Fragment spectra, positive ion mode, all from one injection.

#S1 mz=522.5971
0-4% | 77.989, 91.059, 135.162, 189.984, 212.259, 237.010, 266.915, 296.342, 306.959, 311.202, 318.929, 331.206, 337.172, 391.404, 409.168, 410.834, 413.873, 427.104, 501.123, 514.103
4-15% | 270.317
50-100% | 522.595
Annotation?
Best ion formula, uncertain: C36H76N+. Retention time: 0.5 min.

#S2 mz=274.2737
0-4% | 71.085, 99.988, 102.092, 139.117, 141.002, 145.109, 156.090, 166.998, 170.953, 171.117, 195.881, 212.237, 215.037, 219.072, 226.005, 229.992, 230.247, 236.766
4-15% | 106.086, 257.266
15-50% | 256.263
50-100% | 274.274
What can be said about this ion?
Neutral losses: H2O to 256.263. Assigned ions: 256.263 C16H34NO+, 230.247 C14H32NO+, 106.086 C4H12NO2+, 102.092 C5H12NO+. Best ion formula, uncertain: C16H36NO2+. Confidence 0.87. Retention time: 2.0 min.
Ranked candidates: Palmitic acid, CCCCCCCCCCCCCCCC(=O)O as [M+NH4]+ 0.25 | Lauryldiethanolamine, CCCCCCCCCCCCN(CCO)CCO as [M+H]+ 0.04 | something else 0.71

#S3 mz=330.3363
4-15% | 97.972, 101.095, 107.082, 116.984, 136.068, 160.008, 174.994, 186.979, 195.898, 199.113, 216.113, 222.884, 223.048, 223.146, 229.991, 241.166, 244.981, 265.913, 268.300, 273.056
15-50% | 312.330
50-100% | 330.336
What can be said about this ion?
Best ion formula, uncertain: C20H44NO2+. This scan alone may not settle the call. Retention time: 2.3 min.

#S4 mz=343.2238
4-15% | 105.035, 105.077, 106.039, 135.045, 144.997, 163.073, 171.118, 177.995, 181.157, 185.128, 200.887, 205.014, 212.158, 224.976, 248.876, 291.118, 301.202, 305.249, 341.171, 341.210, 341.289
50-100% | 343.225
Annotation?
Ion formula C20H32NaO3+; adduct and structure open. Another ion of the same compound would help confirm this. Retention time: 2.5 min.

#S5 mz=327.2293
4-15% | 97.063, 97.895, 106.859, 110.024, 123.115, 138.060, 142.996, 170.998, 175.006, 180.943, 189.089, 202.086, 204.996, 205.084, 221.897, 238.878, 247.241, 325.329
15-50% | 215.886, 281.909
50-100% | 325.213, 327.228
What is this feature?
Best ion formula, uncertain: C20H32NaO2+. Another ion of the same compound would help confirm this. Retention time: 2.5 min.

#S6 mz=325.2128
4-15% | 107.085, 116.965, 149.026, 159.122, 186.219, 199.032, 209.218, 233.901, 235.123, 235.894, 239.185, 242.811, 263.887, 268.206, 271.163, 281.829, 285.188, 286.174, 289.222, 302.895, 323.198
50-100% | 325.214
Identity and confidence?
Ion formula C20H30NaO2+; adduct and structure open. Another ion of the same compound would help confirm this. Retention time: 2.6 min.

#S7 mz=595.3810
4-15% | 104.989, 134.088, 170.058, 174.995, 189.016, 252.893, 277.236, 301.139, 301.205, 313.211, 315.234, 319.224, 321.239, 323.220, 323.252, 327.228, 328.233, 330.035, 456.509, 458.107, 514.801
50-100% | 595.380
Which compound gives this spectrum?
Tentatively CCCCCCCCCc1ccc(OCCOCCOCCOCCOCCOCCOCCOCCO)cc1 or a related isomer (C31H56O9, [M+Na]+). Class: Benzene and substituted derivatives. Another ion of the same compound would help confirm this. Confidence 0.51. Retention time: 2.6 min.

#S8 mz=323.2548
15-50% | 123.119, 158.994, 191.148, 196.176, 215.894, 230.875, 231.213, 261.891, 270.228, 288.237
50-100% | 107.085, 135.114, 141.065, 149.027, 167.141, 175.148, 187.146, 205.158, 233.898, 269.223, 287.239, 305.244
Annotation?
Neutral losses: H2O to 305.244, 3 H2O to 269.223. Best ion formula, uncertain: C20H35O3+. This scan alone may not settle the call. Some main peaks are unassigned, so the spectrum may be mixed. Retention time: 2.6 min.

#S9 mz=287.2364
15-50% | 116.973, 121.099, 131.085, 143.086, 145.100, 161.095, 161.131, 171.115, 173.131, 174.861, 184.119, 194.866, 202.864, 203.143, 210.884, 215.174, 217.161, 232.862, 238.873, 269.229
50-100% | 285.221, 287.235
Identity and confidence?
Ion formula C20H31O+; adduct and structure open. Retention time: 2.9 min.

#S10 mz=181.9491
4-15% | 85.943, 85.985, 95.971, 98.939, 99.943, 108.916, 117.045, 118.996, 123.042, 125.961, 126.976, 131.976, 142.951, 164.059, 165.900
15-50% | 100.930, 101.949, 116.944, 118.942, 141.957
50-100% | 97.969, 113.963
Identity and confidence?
Likely inorganic or metal-containing ion. This scan alone may not settle the call. Confidence 0.78. Retention time: 4.0 min.

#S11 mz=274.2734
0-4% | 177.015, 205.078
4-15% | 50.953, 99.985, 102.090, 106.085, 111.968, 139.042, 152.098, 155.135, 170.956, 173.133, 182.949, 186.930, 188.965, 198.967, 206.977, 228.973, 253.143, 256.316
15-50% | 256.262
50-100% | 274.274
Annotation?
Neutral losses: H2O to 256.262. Best ion formula, uncertain: C16H36NO2+. Retention time: 6.0 min.

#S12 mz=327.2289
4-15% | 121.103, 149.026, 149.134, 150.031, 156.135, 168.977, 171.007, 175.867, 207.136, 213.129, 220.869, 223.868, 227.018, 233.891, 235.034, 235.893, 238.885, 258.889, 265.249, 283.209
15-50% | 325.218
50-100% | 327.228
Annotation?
Best ion formula, uncertain: C20H32NaO2+. Another ion of the same compound would help confirm this. Retention time: 6.6 min.

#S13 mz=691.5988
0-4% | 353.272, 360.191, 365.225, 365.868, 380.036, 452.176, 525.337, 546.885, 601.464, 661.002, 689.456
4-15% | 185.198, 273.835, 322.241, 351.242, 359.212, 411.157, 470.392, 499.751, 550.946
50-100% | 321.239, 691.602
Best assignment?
Tentative formulas, best first: C40H84O6P+ 0.14. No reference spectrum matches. Retention time: 6.8 min.

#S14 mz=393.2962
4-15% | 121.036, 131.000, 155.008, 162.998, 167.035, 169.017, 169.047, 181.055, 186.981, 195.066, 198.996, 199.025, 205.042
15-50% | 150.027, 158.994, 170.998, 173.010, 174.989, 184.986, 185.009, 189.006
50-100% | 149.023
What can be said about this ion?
Best ion formula, uncertain: C22H42NaO4+. This scan alone may not settle the call. Some main peaks are unassigned, so the spectrum may be mixed. Retention time: 7.1 min.

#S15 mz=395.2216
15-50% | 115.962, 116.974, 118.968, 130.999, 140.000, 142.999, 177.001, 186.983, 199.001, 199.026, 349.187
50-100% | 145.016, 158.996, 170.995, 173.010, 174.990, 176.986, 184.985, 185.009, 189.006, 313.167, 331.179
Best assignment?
Likely metal adduct ion. This scan alone may not settle the call. Confidence 0.59. Retention time: 7.2 min.

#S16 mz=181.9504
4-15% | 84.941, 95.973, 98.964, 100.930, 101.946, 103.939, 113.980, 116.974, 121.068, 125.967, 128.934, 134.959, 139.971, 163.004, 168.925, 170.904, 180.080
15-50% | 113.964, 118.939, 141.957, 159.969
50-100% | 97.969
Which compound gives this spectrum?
Likely inorganic or metal-containing ion. This scan alone may not settle the call. Confidence 0.78. Retention time: 7.9 min.

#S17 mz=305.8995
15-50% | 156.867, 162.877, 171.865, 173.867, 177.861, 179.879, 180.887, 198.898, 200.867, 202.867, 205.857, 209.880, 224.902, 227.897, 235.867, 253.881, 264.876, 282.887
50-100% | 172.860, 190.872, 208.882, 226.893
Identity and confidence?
Likely inorganic or metal-containing ion. This scan alone may not settle the call. Confidence 0.78. Retention time: 8.2 min.

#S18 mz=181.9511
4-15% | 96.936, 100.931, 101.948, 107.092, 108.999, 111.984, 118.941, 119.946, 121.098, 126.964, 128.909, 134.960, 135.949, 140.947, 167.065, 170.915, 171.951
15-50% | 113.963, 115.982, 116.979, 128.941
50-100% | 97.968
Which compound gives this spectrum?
Likely inorganic or metal-containing ion. This scan alone may not settle the call. Confidence 0.78. Retention time: 8.4 min.

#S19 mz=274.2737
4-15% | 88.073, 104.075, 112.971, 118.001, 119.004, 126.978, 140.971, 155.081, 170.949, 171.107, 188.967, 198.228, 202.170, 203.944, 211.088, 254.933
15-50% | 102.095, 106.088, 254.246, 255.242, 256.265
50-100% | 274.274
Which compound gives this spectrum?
Neutral losses: H2O to 256.265. Fragments: 256.265 C16H34NO+, 106.088 C4H12NO2+. Best ion formula, uncertain: C16H36NO2+. Some main peaks are unassigned, so the spectrum may be mixed. Retention time: 10.0 min.

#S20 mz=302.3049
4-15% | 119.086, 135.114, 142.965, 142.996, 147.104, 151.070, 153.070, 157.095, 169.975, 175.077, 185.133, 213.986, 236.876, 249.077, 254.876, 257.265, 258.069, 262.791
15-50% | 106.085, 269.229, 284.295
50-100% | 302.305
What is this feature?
Neutral losses: H2O to 284.295. Assigned ions: 284.295 C18H38NO+, 106.085 C4H12NO2+. Best ion formula, uncertain: C18H40NO2+. Retention time: 10.1 min.

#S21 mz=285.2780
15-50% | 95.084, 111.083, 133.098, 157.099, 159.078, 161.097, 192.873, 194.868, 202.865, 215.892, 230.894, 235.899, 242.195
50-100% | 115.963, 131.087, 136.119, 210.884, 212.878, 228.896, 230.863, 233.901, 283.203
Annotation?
Best ion formula, uncertain: C18H37O2+. This scan alone may not settle the call. Some main peaks are unassigned, so the spectrum may be mixed. Retention time: 10.8 min.

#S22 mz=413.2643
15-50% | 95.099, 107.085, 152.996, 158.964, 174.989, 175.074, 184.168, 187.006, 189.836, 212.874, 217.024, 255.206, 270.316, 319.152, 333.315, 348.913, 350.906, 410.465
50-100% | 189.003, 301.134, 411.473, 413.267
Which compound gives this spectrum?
Best ion formula, uncertain: C24H38NaO4+. Another ion of the same compound would help confirm this. Some main peaks are unassigned, so the spectrum may be mixed. Retention time: 11.1 min.

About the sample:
Source: Homo sapiens
Instrument: maXis
Study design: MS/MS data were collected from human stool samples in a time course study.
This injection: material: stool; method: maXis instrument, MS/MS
Title: Human Stool Study from Human Stool
